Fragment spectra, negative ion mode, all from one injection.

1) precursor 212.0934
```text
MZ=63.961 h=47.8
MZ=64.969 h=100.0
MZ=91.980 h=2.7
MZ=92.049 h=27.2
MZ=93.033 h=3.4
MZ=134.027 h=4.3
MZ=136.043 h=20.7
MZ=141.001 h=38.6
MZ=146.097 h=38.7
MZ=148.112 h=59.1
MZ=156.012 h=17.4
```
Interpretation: Low-mass fragments fit 148.112 C10H14N-, 146.097 C10H12N-, 92.049 C6H6N-. No confident formula. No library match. The spectrum may be mixed. Eluted at 8.6 min. Collision energy 35.

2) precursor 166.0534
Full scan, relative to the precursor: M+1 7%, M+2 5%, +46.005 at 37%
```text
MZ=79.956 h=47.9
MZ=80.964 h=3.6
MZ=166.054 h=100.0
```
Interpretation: Reads as inorganic or metal-containing ion. A better scan would help confirm this. Eluted at 8.7 min. Collision energy 35.

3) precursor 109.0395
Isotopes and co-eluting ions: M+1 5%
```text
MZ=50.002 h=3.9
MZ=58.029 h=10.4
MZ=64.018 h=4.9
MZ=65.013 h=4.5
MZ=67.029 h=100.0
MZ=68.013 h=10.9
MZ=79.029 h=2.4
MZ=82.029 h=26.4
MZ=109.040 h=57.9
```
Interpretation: Mass differences fit HCN to 82.029, C2H2O to 67.029. Low-mass fragments fit 82.029 C4H4NO-, 68.013 C3H2NO-, 67.029 C3H3N2-. No confident formula. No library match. Eluted at 8.8 min. Collision energy 35.

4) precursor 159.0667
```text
MZ=61.987 h=78.6
MZ=65.013 h=57.2 id=C3HN2- loss of C5H6N2
MZ=74.993 h=63.0
MZ=76.990 h=28.6
MZ=78.918 h=33.7
MZ=90.008 h=10.0 id=C4N3- loss of C4H7N
MZ=91.029 h=22.2 id=C5H3N2- loss of C3H4N2
MZ=93.045 h=21.1 id=C5H5N2- loss of C3H2N2
MZ=93.053 h=11.2
MZ=97.065 h=10.4
MZ=106.040 h=65.2 id=C5H4N3- loss of C3H3N
MZ=115.075 h=28.7
MZ=118.040 h=35.6 id=C6H4N3- loss of C2H3N
MZ=119.048 h=21.0 id=C6H5N3-•
MZ=132.056 h=69.6 id=C7H6N3- loss of HCN
MZ=132.983 h=10.4
MZ=133.051 h=10.3 id=C6H5N4- loss of C2H2
MZ=159.067 h=100.0 id=precursor
```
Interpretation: Ion formula C8H7N4-; adduct and structure open. Eluted at 8.6 min. Collision energy 35.

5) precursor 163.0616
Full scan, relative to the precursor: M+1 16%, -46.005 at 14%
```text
MZ=56.995 h=39.1
MZ=61.987 h=14.2
MZ=65.013 h=9.1 id=C3HN2- loss of C4H6N2O
MZ=66.009 h=7.4
MZ=78.918 h=5.0
MZ=80.916 h=4.3
MZ=81.045 h=7.5 id=C4H5N2- loss of C3H2N2O
MZ=82.040 h=27.4 id=C3H4N3- loss of C4H3NO
MZ=95.060 h=6.4 id=C5H7N2- loss of C2N2O
MZ=109.040 h=4.3 id=C5H5N2O- loss of C2H2N2
MZ=120.044 h=8.2
MZ=120.056 h=9.4 id=C6H6N3- loss of HNCO
MZ=121.051 h=100.0 id=C5H5N4- loss of C2H2O
MZ=122.035 h=4.4 id=C5H4N3O- loss of C2H3N
MZ=122.966 h=11.7
MZ=136.051 h=24.9 id=C6H6N3O- loss of HCN
MZ=140.977 h=11.4
MZ=163.062 h=34.7 id=precursor
```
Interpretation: Ion formula probably C7H7N4O-. Another ion of the same compound would help confirm this. Eluted at 8.5 min. Collision energy 35.

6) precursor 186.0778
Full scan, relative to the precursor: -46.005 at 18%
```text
MZ=61.987 h=8.8
MZ=65.013 h=16.1 id=C3HN2-
MZ=66.009 h=4.6
MZ=91.029 h=4.8 id=C5H3N2- loss of C4H5N3
MZ=106.040 h=7.5 id=C5H4N3- loss of C4H4N2
MZ=117.045 h=5.1 id=C7H5N2- loss of C2H3N3
MZ=118.040 h=4.5 id=C6H4N3- loss of C3H4N2
MZ=120.056 h=10.7 id=C6H6N3- loss of C3H2N2
MZ=121.051 h=100.0 id=C5H5N4- loss of C4H3N
MZ=125.096 h=5.5
MZ=132.056 h=18.2 id=C7H6N3- loss of C2H2N2
MZ=144.056 h=23.8 id=C8H6N3- loss of CH2N2
MZ=145.051 h=10.1 id=C7H5N4- loss of C2H3N
MZ=156.014 h=9.3
MZ=159.067 h=25.8 id=C8H7N4- loss of HCN
MZ=164.933 h=5.8
MZ=171.054 h=4.7
MZ=186.078 h=29.2 id=precursor
```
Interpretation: Ion formula probably C9H8N5-. A better scan would help confirm this. Eluted at 8.8 min. Collision energy 35.

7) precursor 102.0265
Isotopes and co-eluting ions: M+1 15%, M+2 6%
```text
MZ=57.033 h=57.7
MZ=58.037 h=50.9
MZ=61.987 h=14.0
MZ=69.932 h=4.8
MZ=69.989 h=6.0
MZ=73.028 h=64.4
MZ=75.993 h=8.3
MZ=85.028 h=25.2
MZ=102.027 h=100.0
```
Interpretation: Mass differences fit CO2 to 58.037. No confident formula. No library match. Eluted at 8.7 min. Collision energy 35.

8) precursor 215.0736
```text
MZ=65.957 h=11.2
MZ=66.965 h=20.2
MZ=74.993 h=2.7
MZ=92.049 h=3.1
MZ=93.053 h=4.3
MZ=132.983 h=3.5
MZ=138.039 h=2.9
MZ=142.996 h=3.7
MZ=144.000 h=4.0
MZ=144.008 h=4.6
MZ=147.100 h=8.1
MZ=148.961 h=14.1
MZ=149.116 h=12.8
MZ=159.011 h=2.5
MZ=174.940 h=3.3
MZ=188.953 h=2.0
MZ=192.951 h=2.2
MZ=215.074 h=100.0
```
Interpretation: No confident formula. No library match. Eluted at 8.6 min. Collision energy 35.

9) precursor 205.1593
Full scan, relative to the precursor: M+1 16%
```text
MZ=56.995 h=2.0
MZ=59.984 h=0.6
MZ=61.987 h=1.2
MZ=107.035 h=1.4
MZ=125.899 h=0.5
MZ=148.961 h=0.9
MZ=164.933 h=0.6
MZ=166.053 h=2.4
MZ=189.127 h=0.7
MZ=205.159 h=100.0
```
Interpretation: Ion formula probably C14H21O-. A better scan would help confirm this. Eluted at 8.7 min. Collision energy 35.

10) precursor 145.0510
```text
MZ=64.018 h=4.2 id=C4H2N- loss of C3H3N3
MZ=65.013 h=5.0 id=C3HN2- loss of C4H4N2
MZ=67.098 h=2.4
MZ=71.013 h=3.7
MZ=72.999 h=2.5
MZ=74.023 h=7.4
MZ=77.013 h=10.1 id=C4HN2- loss of C3H4N2
MZ=100.925 h=10.1
MZ=116.034 h=3.0
MZ=118.040 h=100.0 id=C6H4N3- loss of HCN
MZ=129.159 h=2.3
MZ=131.005 h=2.1
MZ=145.051 h=38.4 id=precursor
```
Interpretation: Ion C7H5N4-, likely [M-H]- of C7H6N4; structure open. Eluted at 8.8 min. Collision energy 35.

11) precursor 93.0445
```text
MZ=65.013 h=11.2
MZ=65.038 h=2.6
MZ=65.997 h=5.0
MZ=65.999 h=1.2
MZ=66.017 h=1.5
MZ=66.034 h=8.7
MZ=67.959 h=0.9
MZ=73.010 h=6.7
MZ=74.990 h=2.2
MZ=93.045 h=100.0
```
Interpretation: Mass differences fit HCN to 66.034, C2H4 to 65.013. Low-mass fragments fit 66.034 C4H4N-. No confident formula. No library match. Eluted at 8.7 min. Collision energy 35.

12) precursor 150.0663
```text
MZ=58.029 h=9.6 id=C2H4NO- loss of C5H4N2
MZ=65.013 h=20.3 id=C3HN2- loss of C4H7NO
MZ=66.009 h=8.6
MZ=67.029 h=97.9 id=C3H3N2- loss of C4H5NO
MZ=75.993 h=42.1
MZ=76.990 h=12.0
MZ=81.045 h=38.8 id=C4H5N2- loss of C3H3NO
MZ=82.029 h=25.0 id=C4H4NO- loss of C3H4N2
MZ=83.024 h=12.5 id=C3H3N2O- loss of C4H5N
MZ=91.029 h=40.5 id=C5H3N2- loss of C2H5NO
MZ=92.024 h=7.3 id=C4H2N3- loss of C3H6O
MZ=105.920 h=9.3
MZ=108.056 h=100.0 id=C5H6N3- loss of C2H2O
MZ=109.040 h=90.9 id=C5H5N2O- loss of C2H3N
MZ=110.048 h=17.5 id=C5H6N2O-•
MZ=123.019 h=20.6
MZ=123.055 h=17.2 id=C6H7N2O- loss of HCN
MZ=150.066 h=71.2 id=precursor
```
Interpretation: Ion formula probably C7H8N3O-. A better scan would help confirm this. Eluted at 8.5 min. Collision energy 35.

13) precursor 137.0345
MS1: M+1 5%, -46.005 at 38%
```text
MZ=66.034 h=3.1
MZ=93.045 h=100.0 id=C5H5N2- loss of CO2
MZ=137.035 h=13.0 id=precursor
```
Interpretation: Ion formula probably C6H5N2O2-. Eluted at 8.7 min. Collision energy 35.

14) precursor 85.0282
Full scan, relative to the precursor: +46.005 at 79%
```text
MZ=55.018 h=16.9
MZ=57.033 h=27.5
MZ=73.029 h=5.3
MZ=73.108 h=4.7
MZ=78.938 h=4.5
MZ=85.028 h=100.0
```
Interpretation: Mass differences fit CO to 57.033, CH2O to 55.018. Low-mass fragments fit 57.033 C3H5O-, 55.018 C3H3O-. No confident formula. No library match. Eluted at 8.6 min. Collision energy 35.

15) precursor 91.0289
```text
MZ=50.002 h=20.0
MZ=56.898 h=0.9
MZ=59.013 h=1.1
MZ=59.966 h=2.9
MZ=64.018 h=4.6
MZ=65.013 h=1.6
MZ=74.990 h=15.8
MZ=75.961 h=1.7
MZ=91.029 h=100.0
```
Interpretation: No confident formula. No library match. The spectrum may be mixed. Eluted at 8.7 min. Collision energy 35.

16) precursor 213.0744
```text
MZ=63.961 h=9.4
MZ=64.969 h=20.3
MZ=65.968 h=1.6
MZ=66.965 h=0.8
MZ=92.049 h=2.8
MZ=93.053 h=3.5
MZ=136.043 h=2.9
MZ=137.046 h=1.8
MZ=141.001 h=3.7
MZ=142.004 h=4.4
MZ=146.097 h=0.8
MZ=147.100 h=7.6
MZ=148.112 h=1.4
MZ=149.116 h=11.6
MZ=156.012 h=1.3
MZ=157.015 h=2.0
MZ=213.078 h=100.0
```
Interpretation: Low-mass fragments fit 92.049 C6H6N-. No confident formula. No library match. The spectrum may be mixed. Eluted at 8.6 min. Collision energy 35.

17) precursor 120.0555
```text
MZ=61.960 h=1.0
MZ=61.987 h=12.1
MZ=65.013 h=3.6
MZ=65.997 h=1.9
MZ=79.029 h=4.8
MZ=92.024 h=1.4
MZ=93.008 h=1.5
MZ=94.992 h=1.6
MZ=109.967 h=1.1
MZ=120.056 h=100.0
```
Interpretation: Mass differences fit C2H4 to 92.024. Low-mass fragments fit 79.029 C4H3N2-. No confident formula. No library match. Eluted at 8.8 min. Collision energy 35.

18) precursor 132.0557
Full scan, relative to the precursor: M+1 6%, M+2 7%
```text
MZ=50.002 h=4.7 id=C3N- loss of C4H6N2
MZ=64.018 h=5.4 id=C4H2N- loss of C3H4N2
MZ=65.013 h=12.9 id=C3HN2- loss of C4H5N
MZ=67.029 h=64.4 id=C3H3N2- loss of C4H3N
MZ=74.993 h=4.6
MZ=77.013 h=4.1 id=C4HN2- loss of C3H5N
MZ=81.045 h=15.5
MZ=91.029 h=100.0 id=C5H3N2- loss of C2H3N
MZ=93.000 h=4.1
MZ=105.045 h=31.1 id=C6H5N2- loss of HCN
MZ=132.056 h=85.1 id=precursor
```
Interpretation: Ion formula probably C7H6N3-. This spectrum alone may not be enough to confirm it. Eluted at 8.5 min. Collision energy 35.

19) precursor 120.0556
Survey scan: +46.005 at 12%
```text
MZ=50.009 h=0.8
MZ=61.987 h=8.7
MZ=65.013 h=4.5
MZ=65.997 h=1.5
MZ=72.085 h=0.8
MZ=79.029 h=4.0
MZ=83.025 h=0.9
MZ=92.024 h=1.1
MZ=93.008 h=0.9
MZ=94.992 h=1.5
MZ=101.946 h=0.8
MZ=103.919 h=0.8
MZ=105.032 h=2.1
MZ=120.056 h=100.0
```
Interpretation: Mass differences fit C2H4 to 92.024. Low-mass fragments fit 79.029 C4H3N2-. No confident formula. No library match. Eluted at 8.6 min. Collision energy 35.

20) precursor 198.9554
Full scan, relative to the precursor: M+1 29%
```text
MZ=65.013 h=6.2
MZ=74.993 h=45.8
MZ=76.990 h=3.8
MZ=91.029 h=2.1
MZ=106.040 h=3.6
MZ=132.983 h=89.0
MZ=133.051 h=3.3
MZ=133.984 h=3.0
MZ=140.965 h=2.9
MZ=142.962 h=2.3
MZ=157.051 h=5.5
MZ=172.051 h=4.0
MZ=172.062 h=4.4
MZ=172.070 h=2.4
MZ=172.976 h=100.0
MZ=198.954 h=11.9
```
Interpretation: Reads as inorganic or metal-containing ion. Eluted at 8.6 min. Collision energy 35.

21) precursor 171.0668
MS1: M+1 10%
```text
MZ=65.013 h=34.8 id=C3HN2-
MZ=79.956 h=4.3
MZ=81.045 h=7.6
MZ=89.013 h=23.0
MZ=96.959 h=11.1
MZ=103.029 h=2.8
MZ=105.045 h=25.9 id=C6H5N2- loss of C3H2N2
MZ=106.040 h=8.1 id=C5H4N3- loss of C4H3N
MZ=117.045 h=2.4 id=C7H5N2- loss of C2H2N2
MZ=118.040 h=3.0 id=C6H4N3- loss of C3H3N
MZ=127.075 h=8.3
MZ=129.045 h=9.8 id=C8H5N2- loss of CH2N2
MZ=130.040 h=17.1 id=C7H4N3- loss of C2H3N
MZ=144.056 h=37.7 id=C8H6N3- loss of HCN
MZ=145.051 h=2.5 id=C7H5N4- loss of C2H2
MZ=148.961 h=3.1
MZ=153.996 h=3.0
MZ=171.067 h=100.0 id=precursor
```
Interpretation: Ion formula probably C9H7N4-. This spectrum alone may not be enough to confirm it. Eluted at 8.7 min. Collision energy 35.

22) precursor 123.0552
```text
MZ=56.995 h=5.1
MZ=58.029 h=19.5 id=C2H4NO- loss of C4H3N
MZ=59.984 h=3.8
MZ=64.018 h=11.8 id=C4H2N- loss of C2H5NO
MZ=65.013 h=11.2 id=C3HN2- loss of C3H6O
MZ=81.045 h=100.0 id=C4H5N2- loss of C2H2O
MZ=82.029 h=33.6 id=C4H4NO- loss of C2H3N
MZ=82.040 h=6.6
MZ=92.974 h=3.7
MZ=95.013 h=4.0
MZ=96.044 h=8.5 id=C5H6NO- loss of HCN
MZ=110.981 h=3.8
MZ=110.990 h=3.4
MZ=123.055 h=84.4 id=precursor
```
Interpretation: Ion C6H7N2O-, likely [M-H]- of C6H8N2O; structure open. A better scan would help confirm this. Eluted at 8.8 min. Collision energy 35.

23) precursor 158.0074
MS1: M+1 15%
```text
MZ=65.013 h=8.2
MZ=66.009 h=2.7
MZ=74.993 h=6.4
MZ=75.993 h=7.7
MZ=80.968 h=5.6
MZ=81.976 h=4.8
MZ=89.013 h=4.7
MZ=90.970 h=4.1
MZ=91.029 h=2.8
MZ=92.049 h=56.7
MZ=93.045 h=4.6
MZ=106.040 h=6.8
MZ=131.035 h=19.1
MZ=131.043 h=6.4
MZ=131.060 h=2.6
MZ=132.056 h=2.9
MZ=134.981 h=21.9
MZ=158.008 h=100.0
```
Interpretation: Low-mass fragments fit 91.029 C5H3N2-. No confident formula. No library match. Eluted at 8.8 min. Collision energy 35.

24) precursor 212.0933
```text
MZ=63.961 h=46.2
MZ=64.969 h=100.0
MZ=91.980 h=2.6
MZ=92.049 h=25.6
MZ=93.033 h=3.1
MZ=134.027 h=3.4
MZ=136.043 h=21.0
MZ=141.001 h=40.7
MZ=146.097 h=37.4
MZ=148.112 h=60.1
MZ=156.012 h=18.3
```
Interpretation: Low-mass fragments fit 148.112 C10H14N-, 146.097 C10H12N-, 92.049 C6H6N-. No confident formula. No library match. The spectrum may be mixed. Eluted at 8.8 min. Collision energy 35.

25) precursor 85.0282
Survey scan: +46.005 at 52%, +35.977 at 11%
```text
MZ=54.909 h=6.8
MZ=55.018 h=8.4 id=C3H3O- loss of CH2O
MZ=57.033 h=16.7 id=C3H5O- loss of CO
MZ=72.998 h=6.1
MZ=85.028 h=100.0 id=precursor
```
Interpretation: Ion formula probably C4H5O2-. Eluted at 8.8 min. Collision energy 35.
Chance of each structure for C4H6O2 [M-H]-: Methacrylic acid, C=C(C)C(=O)O: 0.14; other: 0.86

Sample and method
Instrument: Q Exactive
Run type: standard
Method: HILIC negative mode DDA
Material: standard mix of compounds in water
Run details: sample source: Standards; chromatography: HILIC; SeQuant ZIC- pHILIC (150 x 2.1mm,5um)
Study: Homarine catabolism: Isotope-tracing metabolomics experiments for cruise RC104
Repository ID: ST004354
